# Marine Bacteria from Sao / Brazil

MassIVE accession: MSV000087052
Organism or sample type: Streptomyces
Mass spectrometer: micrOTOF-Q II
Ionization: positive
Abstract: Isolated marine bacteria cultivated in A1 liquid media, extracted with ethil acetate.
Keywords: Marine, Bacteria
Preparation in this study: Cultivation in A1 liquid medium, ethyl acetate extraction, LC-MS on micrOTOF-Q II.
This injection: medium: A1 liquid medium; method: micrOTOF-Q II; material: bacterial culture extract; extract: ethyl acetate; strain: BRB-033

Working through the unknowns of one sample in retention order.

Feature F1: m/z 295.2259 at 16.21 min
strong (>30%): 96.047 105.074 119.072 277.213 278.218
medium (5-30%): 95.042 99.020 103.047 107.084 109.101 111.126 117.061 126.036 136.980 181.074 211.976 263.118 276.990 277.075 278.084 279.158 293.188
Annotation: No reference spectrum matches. No formula scored well. Mass differences fit H2O to 277.213.

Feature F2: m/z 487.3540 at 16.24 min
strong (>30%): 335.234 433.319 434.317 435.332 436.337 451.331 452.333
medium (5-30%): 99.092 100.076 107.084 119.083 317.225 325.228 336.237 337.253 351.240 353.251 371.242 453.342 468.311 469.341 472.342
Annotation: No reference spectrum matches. No formula scored well. Mass differences fit H2O to 469.341, 2 H2O to 451.331, 3 H2O to 433.319. By mass alone: 99.092 C5H11N2+.

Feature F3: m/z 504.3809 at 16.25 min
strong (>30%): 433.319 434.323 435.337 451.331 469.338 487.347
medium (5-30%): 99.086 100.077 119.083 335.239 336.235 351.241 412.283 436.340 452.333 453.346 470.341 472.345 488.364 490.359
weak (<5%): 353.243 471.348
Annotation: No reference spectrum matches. Candidate ion formulas, none certain: C29H50N3O4+ (90% of fragment height). Mass differences fit NH3 to 487.347, H2O + NH3 to 469.338. By mass alone: 100.077 C5H10NO+.

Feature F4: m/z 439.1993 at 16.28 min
strong (>30%): 280.144 [C17H18N3O+] 308.139 [C18H18N3O2+]
medium (5-30%): 281.151 309.139 405.262 423.265
Annotation: C23H27N4O5+; most likely C23H26N4O5 as [M+H]+. No structure assigned. Likely class: Carboxylic acids and derivatives. (p = 0.90)

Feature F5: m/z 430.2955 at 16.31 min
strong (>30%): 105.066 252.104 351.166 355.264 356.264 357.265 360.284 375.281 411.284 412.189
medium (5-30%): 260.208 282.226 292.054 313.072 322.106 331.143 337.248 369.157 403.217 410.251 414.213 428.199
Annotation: Ion formula C26H40NO4+; adduct and structure open. A better scan would help confirm this. Much of the strong signal is not assigned to this ion.

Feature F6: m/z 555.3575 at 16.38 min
strong (>30%): 357.276
medium (5-30%): 339.263 358.279 375.289 553.357
weak (<5%): 107.083 [C8H11+]
Annotation: Ion formula probably C26H47N6O7+. The call may need more than this one scan. (p = 0.53)

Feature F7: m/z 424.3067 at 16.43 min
strong (>30%): 355.263 371.258 [C24H35O3+ (2 H2O + NH3 lost)]
medium (5-30%): 335.237 [C24H31O+ (H11NO4 lost)] 353.246 [C24H33O2+ (H9NO3 lost)] 354.250 356.267 372.260 373.270 424.304 [precursor]
weak (<5%): 105.068 [C8H9+] 119.084 [C9H11+]
Annotation: [M+NH4]+ of C24H38O5; a weak lead is 3-alpha-7-beta-12-keto, CC(CCC(=O)O)C1CCC2C3C(O)CC4CC(O)CCC4(C)C3CC(=O)C12C or something close to it. Likely class: Steroids and steroid derivatives. (p = 0.63).
Possible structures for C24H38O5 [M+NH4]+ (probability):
3-alpha-7-beta-12-keto, CC(CCC(=O)O)C1CCC2C3C(O)CC4CC(O)CCC4(C)C3CC(=O)C12C: 0.41
6alpha,7alpha-Dihydroxy-3-oxo-5beta-cholan-24-oic Acid, CC(CCC(=O)O)C1CCC2C3C(O)C(O)C4CC(=O)CCC4(C)C3CCC12C: 0.11
6beta,12alpha-Dihydroxy-3-oxo-5beta-cholan-24-oic Acid, CC(CCC(=O)O)C1CCC2C3CC(O)C4CC(=O)CCC4(C)C3CC(O)C12C: 0.05
CC(CCC(=O)O)C1CCC2C3CCC4CC(O)CC(=O)C4(C)C3CC(O)C12C: 0.04
CC(CCC(=O)O)C1CCC2C3OC(=O)CC4CC(O)CCC4(C)C3CCC12C: 0.03
not listed: 0.36

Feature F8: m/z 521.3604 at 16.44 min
strong (>30%): 335.236 467.326 [C29H43N2O3+ (3 H2O lost)] 485.336 [C29H45N2O4+ (2 H2O lost)] 486.335 503.347 [C29H47N2O5+ (H2O lost)]
medium (5-30%): 105.069 [C8H9+] 119.096 133.094 288.085 317.223 [C19H29N2O2+] 336.230 353.248 371.253 372.264 [C27H34N+] 385.241 411.268 [C23H39O6+] 468.326 [C26H46NO6+ (C3H3N lost)] 487.316 [C28H43N2O5+ (CH6O lost)] 501.404 504.351
weak (<5%): 115.084 484.191
Annotation: C29H49N2O6+; most likely C29H48N2O6 as [M+H]+. No structure assigned. Likely class: Steroids and steroid derivatives. (p = 0.83)

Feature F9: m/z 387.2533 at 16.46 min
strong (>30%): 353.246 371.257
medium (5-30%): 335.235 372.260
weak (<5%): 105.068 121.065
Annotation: Ion formula C24H35O4+; adduct and structure open. Possibly formed in the source.

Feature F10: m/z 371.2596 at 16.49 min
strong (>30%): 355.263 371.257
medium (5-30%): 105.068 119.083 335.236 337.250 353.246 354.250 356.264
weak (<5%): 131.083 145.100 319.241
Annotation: Ion formula C24H35O3+; adduct and structure open. Possibly formed in the source.

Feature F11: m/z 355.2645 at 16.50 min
strong (>30%): 355.263
medium (5-30%): 105.068 107.085 [C8H11+] 119.084 337.253
weak (<5%): 91.052 93.068 95.081 101.054 106.071 117.069 121.097 129.073 131.083 133.101 [C10H13+] 145.097 259.171 261.179 [C15H26NaO2+ (C7H10 lost)] 273.183 299.200 [C18H28NaO2+ (C4H8 lost)] 319.246 353.245
Annotation: Ion formula probably C22H36NaO2+. Possibly formed in the source. (p = 0.68)

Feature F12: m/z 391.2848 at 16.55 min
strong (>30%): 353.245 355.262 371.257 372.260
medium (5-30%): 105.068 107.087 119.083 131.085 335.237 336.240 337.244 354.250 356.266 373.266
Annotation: Ion formula probably C22H40NaO4+.

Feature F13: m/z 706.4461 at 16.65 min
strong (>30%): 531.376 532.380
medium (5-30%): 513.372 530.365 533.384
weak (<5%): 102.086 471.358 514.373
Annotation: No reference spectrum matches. Candidate ion formulas, none certain: C39H65NO8P+ (93% of fragment height).

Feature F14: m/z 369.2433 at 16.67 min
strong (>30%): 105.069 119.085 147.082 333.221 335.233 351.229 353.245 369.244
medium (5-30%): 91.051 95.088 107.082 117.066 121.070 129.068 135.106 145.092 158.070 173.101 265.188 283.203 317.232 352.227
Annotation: Ion formula probably C24H33O3+. Another ion of the same compound would help confirm this.

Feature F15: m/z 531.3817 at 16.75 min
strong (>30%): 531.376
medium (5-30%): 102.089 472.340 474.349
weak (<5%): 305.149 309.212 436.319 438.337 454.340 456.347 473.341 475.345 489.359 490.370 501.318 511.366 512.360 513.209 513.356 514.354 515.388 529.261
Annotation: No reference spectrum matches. No formula scored well. Mass differences fit NH3 to 514.354, C2H5NO2 to 456.347.

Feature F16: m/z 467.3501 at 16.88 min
strong (>30%): 369.242 414.299 [C26H40NO3+ (2 H2O + NH3 lost)]
medium (5-30%): 105.069 [C8H9+] 107.084 [C8H11+] 119.081 [C4H11N2O2+] 121.065 [C8H9O+] 147.081 [C10H11O+] 333.223 339.268 [C24H35O+] 351.229 [C19H31N2O4+] 370.244 415.302 416.315 432.307 [C26H42NO4+ (H2O + NH3 lost)] 433.308 465.272
weak (<5%): 95.081 334.222 352.231
Annotation: C26H47N2O5+; most likely C26H43NO5 as [M+NH4]+. No structure assigned. Likely class: Steroids and steroid derivatives. (p = 0.96).
Possible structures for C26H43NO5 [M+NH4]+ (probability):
Glycohyodeoxycholic acid, CC(CCC(=O)NCC(=O)O)C1CCC2C3CC(O)C4CC(O)CCC4(C)C3CCC12C: 0.07
glycodeoxycholic acid, CC(CCC(=O)NCC(=O)O)C1CCC2C3CCC4CC(O)CCC4(C)C3CC(O)C12C: 0.07
not listed: 0.86

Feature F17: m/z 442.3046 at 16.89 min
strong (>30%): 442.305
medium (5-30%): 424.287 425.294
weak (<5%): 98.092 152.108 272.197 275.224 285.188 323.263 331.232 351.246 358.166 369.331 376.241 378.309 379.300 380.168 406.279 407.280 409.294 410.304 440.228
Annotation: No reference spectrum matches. No formula scored well. Mass differences fit H2O to 424.287, 2 H2O to 406.279. By mass alone: 152.108 C9H14NO+.

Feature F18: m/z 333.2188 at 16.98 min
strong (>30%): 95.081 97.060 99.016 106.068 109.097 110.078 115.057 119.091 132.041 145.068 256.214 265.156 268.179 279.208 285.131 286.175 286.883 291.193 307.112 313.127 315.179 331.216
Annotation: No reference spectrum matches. No formula scored well. Mass differences fit C5H8 to 265.156.

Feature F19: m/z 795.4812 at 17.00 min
strong (>30%): 387.254 [C24H35O4+] 409.234 410.239
medium (5-30%): 333.220 351.233 369.243 370.245 388.251 389.256 411.230 412.166 450.266 451.264 795.478 [precursor]
weak (<5%): 352.227
Annotation: Ion formula probably C48H68NaO8+. (p = 0.77)

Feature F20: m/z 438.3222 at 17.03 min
strong (>30%): 335.238 [C24H31O+] 353.247 [C24H33O2+ (CH11NO3 lost)] 385.273 [C25H37O3+ (2 H2O + NH3 lost)]
medium (5-30%): 105.067 119.081 276.183 277.219 285.186 354.245 367.264 [C25H35O2+ (H9NO3 lost)] 368.276 [C21H38NO4+ (C4H6O lost)] 386.286 [C21H40NO5+ (C4H4 lost)] 403.288
weak (<5%): 323.242 389.268 [C24H37O4+ (CH7NO lost)] 436.269
Annotation: C25H44NO5+; most likely C25H40O5 as [M+NH4]+. No structure assigned. (p = 0.85).
Possible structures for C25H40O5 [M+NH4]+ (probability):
COC(=O)CCC(C)C1CCC2C3C(O)CC4CC(=O)CCC4(C)C3CC(O)C12C: 0.29
COC(=O)CCC(C)C1CCC2C3C(=O)CC4CC(O)CCC4(C)C3CC(O)C12C: 0.07
COC(=O)CCC(C)C1CCC2C3CCC4CC(O)CCC4(C)C3C(O)C(=O)C12C: 0.04
not listed: 0.60

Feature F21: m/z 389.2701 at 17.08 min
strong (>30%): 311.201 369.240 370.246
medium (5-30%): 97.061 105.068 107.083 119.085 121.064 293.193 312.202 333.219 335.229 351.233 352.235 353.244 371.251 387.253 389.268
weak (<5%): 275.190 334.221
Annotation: C24H37O4+; most likely C24H36O4 as [M+H]+. No structure assigned.

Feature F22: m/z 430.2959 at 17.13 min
strong (>30%): 337.251 [C24H33O+ (C2H7NO3 lost)] 412.284 [C26H38NO3+ (H2O lost)] 430.295 [precursor]
medium (5-30%): 105.065 107.080 109.098 288.200 319.237 [C24H31+] 338.258 355.260 [C24H35O2+ (C2H5NO2 lost)] 360.264 413.287
weak (<5%): 133.096 285.214 287.199 [C19H27O2+] 410.297 414.216
Annotation: [M+H-2H2O]+ of C26H43NO6; a weak lead is glycocholic acid, CC(CCC(=O)NCC(=O)O)C1CCC2C3C(O)CC4CC(O)CCC4(C)C3CC(O)C12C or something close to it. Likely class: Steroids and steroid derivatives. (p = 0.65).
Possible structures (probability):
glycocholic acid, CC(CCC(=O)NCC(=O)O)C1CCC2C3C(O)CC4CC(O)CCC4(C)C3CC(O)C12C as [M+H-2H2O]+: 0.17
CC(CCC(=O)NCC(=O)O)C1CCC2C3C(O)C=C4CC(O)CCC4(C)C3CCC12C as [M+H-H2O]+: 0.07
glycohyocholic acid, CC(CCC(=O)NCC(=O)O)C1CCC2C3C(O)C(O)C4CC(O)CCC4(C)C3CCC12C as [M+H-2H2O]+: 0.06
CC(CCC(=O)NCC(=O)O)C1CCC2C3CCC4CC(=O)CCC4(C)C3CC(O)C12C as [M+H-H2O]+ (in silico): 0.03
not listed: 0.67
